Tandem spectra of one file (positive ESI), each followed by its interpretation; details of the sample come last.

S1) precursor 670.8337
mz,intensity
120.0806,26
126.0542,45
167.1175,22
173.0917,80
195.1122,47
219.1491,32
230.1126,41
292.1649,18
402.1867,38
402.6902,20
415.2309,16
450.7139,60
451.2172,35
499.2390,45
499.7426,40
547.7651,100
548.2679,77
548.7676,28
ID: Low-mass fragments fit 120.0806 C8H10N+. No confident formula. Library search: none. RT 3.7 min.

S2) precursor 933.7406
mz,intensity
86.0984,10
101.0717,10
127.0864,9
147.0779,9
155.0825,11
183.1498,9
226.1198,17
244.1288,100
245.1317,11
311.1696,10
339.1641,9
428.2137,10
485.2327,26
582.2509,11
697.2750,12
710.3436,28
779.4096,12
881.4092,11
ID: Low-mass fragments fit 101.0717 C4H9N2O+. No confident formula. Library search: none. RT 3.6 min.

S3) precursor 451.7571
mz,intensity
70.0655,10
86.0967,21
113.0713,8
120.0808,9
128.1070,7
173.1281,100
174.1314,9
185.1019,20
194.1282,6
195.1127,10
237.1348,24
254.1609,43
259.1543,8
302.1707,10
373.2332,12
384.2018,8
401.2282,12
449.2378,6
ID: Low-mass fragments fit 128.1070 C7H14NO+, 120.0808 C8H10N+, 113.0713 C5H9N2O+, 86.0967 C5H12N+, 70.0655 C4H8N+. No confident formula. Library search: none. RT 3.7 min.

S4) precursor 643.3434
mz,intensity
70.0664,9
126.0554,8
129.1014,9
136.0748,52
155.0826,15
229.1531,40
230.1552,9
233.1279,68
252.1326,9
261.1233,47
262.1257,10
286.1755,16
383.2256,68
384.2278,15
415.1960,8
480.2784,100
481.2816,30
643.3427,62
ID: Low-mass fragments fit 126.0554 C6H8NO2+. No confident formula. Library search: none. RT 3.5 min.

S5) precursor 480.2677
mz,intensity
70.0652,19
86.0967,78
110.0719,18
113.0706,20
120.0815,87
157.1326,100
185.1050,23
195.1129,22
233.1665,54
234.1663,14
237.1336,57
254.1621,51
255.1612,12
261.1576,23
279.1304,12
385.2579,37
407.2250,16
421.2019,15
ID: Low-mass fragments fit 120.0815 C8H10N+, 110.0719 C5H8N3+, 86.0967 C5H12N+, 70.0652 C4H8N+. No confident formula. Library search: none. RT 3.6 min.

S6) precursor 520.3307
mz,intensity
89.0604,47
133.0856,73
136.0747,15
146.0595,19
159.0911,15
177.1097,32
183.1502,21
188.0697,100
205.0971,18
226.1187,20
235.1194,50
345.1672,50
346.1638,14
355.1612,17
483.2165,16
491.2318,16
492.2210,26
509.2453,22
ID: Low-mass fragments fit 89.0604 C4H9O2+. No confident formula. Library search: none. RT 3.5 min.

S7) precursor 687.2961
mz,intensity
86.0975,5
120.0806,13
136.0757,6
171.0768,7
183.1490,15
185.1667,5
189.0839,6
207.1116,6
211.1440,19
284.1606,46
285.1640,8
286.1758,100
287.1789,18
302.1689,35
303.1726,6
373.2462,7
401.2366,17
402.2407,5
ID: Low-mass fragments fit 171.0768 C7H11N2O3+, 136.0757 C8H10NO+, 120.0806 C8H10N+. No confident formula. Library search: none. RT 3.7 min.

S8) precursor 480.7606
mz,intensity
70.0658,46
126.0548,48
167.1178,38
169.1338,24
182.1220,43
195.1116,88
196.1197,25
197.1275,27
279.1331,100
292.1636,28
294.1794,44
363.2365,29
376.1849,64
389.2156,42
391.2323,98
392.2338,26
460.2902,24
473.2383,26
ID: Low-mass fragments fit 169.1338 C9H17N2O+, 70.0658 C4H8N+. No confident formula. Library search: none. RT 3.4 min.

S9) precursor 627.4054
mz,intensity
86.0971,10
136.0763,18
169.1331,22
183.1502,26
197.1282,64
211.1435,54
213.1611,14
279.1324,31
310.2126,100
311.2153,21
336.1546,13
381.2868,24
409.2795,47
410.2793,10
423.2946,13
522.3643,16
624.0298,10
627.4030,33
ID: Low-mass fragments fit 136.0763 C8H10NO+, 86.0971 C5H12N+. No confident formula. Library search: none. RT 3.7 min.

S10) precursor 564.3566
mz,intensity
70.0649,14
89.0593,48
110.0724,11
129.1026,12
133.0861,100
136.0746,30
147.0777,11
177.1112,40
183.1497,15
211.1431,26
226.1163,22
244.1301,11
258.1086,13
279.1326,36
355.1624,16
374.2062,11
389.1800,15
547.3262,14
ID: Low-mass fragments fit 133.0861 C6H13O3+, 129.1026 C6H13N2O+, 70.0649 C4H8N+. No confident formula. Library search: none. RT 3.5 min.

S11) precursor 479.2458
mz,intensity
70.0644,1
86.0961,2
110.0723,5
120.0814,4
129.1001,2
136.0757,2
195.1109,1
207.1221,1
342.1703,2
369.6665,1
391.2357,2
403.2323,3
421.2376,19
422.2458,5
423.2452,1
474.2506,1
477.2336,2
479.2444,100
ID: Low-mass fragments fit 136.0757 C8H10NO+, 120.0814 C8H10N+. No confident formula. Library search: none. RT 3.7 min.

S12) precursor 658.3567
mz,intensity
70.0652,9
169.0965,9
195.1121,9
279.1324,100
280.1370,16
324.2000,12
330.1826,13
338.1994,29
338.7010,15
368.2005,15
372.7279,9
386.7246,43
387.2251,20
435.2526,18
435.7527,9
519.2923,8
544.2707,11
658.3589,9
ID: Ion formula probably C32H48N7O8+. RT 3.4 min.
Peaks: 658.3589 precursor | 544.2707 C31H36N4O5+• | 435.2526 C24H31N6O2+ | 387.2251 C17H31N4O6+ | 368.2005 C23H28O4+• | 338.1994 C19H24N5O+ | 330.1826 C18H24N3O3+ | 324.2000 C10H26N7O5+ | 70.0652 C4H8N+

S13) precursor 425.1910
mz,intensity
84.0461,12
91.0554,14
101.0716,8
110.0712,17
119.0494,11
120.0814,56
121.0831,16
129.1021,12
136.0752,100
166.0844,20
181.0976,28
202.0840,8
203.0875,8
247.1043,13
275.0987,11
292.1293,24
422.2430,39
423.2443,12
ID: Low-mass fragments fit 129.1021 C6H13N2O+, 120.0814 C8H10N+, 110.0712 C5H8N3+, 101.0716 C4H9N2O+. No confident formula. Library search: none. RT 3.5 min.

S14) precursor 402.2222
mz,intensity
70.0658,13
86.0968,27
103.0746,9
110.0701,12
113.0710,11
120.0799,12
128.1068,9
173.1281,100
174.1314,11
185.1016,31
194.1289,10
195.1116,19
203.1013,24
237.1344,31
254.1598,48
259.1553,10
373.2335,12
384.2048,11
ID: Low-mass fragments fit 113.0710 C5H9N2O+, 86.0968 C5H12N+, 70.0658 C4H8N+. No confident formula. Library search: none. RT 3.4 min.

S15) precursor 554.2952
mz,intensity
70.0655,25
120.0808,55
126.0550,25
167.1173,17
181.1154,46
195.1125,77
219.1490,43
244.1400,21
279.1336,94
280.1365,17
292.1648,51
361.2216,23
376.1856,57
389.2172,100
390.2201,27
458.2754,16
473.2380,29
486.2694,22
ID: Low-mass fragments fit 126.0550 C6H8NO2+, 120.0808 C8H10N+, 70.0655 C4H8N+. No confident formula. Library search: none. RT 3.7 min.

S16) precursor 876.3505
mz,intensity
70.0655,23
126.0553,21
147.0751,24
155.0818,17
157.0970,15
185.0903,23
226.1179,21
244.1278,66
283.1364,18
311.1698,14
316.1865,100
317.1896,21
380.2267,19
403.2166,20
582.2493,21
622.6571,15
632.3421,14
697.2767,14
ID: Low-mass fragments fit 155.0818 C7H11N2O2+, 126.0553 C6H8NO2+, 70.0655 C4H8N+. No confident formula. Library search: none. RT 3.5 min.

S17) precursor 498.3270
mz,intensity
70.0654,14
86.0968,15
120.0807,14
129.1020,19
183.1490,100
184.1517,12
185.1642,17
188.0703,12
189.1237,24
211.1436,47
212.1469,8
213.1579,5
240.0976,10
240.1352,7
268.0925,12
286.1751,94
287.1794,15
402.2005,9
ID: Low-mass fragments fit 120.0807 C8H10N+, 86.0968 C5H12N+, 70.0654 C4H8N+. No confident formula. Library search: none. RT 3.4 min.

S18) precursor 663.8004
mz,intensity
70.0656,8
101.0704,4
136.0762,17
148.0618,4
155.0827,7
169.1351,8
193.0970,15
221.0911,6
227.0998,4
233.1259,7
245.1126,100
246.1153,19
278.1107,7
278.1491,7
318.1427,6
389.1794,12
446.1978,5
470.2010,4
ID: Low-mass fragments fit 136.0762 C8H10NO+, 70.0656 C4H8N+. No confident formula. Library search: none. RT 3.6 min.

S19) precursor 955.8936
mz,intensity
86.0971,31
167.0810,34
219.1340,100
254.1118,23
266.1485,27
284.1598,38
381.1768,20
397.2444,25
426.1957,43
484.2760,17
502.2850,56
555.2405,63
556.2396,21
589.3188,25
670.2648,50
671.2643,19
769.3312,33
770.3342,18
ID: Low-mass fragments fit 86.0971 C5H12N+. No confident formula. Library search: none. RT 3.5 min.

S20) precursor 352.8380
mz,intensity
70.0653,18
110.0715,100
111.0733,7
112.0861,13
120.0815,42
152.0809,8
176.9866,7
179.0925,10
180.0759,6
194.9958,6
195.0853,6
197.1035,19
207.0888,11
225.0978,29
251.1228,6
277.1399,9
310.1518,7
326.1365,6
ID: Low-mass fragments fit 120.0815 C8H10N+, 110.0715 C5H8N3+, 70.0653 C4H8N+. No confident formula. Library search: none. RT 3.5 min.

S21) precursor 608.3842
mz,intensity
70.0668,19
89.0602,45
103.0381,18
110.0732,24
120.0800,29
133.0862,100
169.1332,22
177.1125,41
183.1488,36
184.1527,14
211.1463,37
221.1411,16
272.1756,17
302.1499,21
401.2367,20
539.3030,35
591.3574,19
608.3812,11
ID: Ion formula probably C26H58NO14+. This scan alone may not settle the call. RT 3.6 min.

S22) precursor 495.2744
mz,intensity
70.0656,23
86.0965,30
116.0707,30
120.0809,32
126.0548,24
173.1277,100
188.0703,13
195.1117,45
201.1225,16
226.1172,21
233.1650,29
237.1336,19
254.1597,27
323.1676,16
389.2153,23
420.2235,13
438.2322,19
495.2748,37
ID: Low-mass fragments fit 126.0548 C6H8NO2+, 120.0809 C8H10N+, 116.0707 C5H10NO2+, 86.0965 C5H12N+, 70.0656 C4H8N+. No confident formula. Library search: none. RT 3.6 min.

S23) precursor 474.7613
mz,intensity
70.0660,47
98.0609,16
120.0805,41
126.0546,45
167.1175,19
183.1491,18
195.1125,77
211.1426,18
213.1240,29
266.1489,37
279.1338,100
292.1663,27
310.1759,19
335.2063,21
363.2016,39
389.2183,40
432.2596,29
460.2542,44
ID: No confident formula. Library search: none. RT 3.5 min.

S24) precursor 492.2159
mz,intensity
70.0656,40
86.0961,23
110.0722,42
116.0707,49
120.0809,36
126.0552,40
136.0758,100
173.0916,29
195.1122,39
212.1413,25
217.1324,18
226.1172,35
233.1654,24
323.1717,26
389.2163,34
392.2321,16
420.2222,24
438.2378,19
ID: Low-mass fragments fit 136.0758 C8H10NO+, 126.0552 C6H8NO2+, 120.0809 C8H10N+, 116.0707 C5H10NO2+, 70.0656 C4H8N+. No confident formula. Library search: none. RT 3.7 min.

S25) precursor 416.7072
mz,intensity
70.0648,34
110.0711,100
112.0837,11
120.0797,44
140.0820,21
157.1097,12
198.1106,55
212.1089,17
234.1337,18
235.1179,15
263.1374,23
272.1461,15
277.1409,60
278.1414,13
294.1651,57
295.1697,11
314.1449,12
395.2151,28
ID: Low-mass fragments fit 140.0820 C6H10N3O+, 110.0711 C5H8N3+. No confident formula. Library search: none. RT 3.5 min.

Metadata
Source: Homo sapiens
MS platform: maXis
Sample: time: time point 6; material: saliva; extract: methanol
Dataset: SEED - Saliva Metabolomics
Tags: SEED, Saliva
